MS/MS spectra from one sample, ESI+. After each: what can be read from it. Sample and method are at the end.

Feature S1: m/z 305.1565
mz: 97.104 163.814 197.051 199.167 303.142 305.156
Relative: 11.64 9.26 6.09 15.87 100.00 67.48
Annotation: Not annotated. Retention time: 12.2 min.

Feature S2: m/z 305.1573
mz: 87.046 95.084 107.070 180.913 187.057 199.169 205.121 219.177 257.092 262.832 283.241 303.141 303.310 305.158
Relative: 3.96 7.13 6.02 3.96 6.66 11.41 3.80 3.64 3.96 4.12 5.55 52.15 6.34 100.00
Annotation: Candidate ion formulas, none certain: C18H25O2S+, score 0.21. Small ions: 107.070 C4H11O3+. Retention time: 12.2 min.

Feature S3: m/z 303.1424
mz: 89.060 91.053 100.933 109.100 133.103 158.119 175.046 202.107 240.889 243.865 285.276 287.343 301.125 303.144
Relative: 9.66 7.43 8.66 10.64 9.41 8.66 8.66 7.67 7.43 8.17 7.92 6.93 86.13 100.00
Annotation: Small ions: 91.053 C7H7+, 89.060 C4H9O2+. Retention time: 12.1 min.

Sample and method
Instrument: maXis
Sample: method: RP C18 LC-MS/MS positive, maXis qTOF; run type: blank
Study: AMG 500 antibiotics 09222016
Accession: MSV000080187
